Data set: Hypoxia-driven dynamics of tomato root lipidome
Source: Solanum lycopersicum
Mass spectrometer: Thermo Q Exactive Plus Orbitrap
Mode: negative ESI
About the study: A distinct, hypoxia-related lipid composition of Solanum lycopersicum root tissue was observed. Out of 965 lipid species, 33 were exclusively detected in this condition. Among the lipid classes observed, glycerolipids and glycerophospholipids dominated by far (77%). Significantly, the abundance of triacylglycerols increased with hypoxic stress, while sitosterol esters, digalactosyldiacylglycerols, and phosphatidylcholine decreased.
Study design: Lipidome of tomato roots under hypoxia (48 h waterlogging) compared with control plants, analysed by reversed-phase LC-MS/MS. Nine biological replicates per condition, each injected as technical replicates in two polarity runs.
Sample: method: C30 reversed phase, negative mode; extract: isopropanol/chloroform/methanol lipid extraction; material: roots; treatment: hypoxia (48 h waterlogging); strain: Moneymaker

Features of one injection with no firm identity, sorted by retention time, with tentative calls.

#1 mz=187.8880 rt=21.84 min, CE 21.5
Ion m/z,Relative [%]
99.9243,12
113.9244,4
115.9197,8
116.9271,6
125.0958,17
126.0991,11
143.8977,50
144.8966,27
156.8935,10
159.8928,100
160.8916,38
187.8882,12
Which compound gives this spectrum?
Likely inorganic or metal-containing ion. (p = 0.80)

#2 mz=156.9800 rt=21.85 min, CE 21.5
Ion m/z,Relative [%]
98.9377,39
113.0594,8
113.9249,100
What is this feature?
Likely inorganic or metal-containing ion. (p = 0.80)

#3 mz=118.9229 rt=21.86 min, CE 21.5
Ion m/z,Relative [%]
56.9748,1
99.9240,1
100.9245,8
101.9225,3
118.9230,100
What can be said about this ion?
Likely inorganic or metal-containing ion. (p = 0.80) The spectrum may be mixed.

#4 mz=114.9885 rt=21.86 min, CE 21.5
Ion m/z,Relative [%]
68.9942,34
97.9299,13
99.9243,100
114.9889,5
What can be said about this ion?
Likely inorganic or metal-containing ion. This scan alone may not settle the call. (p = 0.78) The spectrum may be mixed.

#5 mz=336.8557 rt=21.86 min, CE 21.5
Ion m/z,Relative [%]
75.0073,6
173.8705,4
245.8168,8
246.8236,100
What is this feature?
Likely inorganic or metal-containing ion. (p = 0.80)

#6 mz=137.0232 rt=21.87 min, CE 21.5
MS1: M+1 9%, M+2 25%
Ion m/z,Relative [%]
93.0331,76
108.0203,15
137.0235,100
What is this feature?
Likely inorganic or metal-containing ion. This scan alone may not settle the call. (p = 0.78)

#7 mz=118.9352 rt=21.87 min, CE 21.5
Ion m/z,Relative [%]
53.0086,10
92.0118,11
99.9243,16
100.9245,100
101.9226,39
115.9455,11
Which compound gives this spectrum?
Likely inorganic or metal-containing ion. This scan alone may not settle the call. (p = 0.78) The spectrum may be mixed.

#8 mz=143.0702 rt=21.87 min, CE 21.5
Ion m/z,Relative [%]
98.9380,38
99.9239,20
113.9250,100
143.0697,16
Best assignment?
Likely inorganic or metal-containing ion. (p = 0.80) The spectrum may be mixed.

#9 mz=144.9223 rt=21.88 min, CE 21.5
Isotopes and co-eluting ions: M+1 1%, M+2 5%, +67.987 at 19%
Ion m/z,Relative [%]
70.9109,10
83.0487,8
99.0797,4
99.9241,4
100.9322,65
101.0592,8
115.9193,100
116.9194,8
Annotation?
Likely inorganic or metal-containing ion. (p = 0.80)

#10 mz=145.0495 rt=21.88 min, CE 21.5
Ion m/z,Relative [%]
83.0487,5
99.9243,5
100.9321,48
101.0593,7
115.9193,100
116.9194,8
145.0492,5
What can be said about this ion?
Likely inorganic or metal-containing ion. (p = 0.80) The spectrum may be mixed.

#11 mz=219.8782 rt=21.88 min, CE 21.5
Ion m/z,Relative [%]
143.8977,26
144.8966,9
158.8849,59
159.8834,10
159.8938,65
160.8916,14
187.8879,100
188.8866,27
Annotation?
Likely inorganic or metal-containing ion. (p = 0.80)

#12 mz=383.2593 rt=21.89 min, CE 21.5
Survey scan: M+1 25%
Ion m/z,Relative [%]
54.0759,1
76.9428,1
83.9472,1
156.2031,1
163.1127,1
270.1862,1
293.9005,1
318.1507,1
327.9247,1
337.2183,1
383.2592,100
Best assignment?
Tentative composition C25H35O3-.

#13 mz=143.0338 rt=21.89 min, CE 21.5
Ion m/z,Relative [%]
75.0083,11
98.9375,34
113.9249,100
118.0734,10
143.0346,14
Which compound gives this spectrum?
Tentative composition C6H7O4-. Some main peaks are unassigned, so the spectrum may be mixed. The spectrum may be mixed.

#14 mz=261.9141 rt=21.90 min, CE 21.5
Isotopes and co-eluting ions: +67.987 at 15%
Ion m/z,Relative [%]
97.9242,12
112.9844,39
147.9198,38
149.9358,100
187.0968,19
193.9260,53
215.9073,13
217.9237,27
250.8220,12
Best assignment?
Likely inorganic or metal-containing ion. (p = 0.80)

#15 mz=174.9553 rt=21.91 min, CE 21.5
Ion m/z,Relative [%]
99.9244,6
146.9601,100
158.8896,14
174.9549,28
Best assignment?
Likely inorganic or metal-containing ion. (p = 0.80)

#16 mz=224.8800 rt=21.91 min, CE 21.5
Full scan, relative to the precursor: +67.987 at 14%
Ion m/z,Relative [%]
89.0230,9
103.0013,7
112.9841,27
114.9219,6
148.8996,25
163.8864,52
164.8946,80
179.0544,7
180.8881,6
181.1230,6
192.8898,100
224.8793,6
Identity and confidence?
Likely inorganic or metal-containing ion. (p = 0.80)

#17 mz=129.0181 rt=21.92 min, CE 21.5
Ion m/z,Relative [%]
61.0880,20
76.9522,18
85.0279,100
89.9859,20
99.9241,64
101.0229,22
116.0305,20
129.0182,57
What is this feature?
Likely inorganic or metal-containing ion. This scan alone may not settle the call. (p = 0.78) The spectrum may be mixed.

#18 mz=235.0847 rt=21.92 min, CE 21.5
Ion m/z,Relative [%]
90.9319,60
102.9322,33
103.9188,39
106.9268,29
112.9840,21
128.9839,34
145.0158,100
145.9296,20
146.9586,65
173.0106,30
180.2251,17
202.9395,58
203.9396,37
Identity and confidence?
Likely inorganic or metal-containing ion. This scan alone may not settle the call. (p = 0.78)

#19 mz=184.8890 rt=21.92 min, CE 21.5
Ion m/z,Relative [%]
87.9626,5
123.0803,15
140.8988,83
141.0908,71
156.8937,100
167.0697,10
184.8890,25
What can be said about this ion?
Precursor loses CO to 156.8937, CO2 to 140.8988. No confident formula. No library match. The spectrum may be mixed.
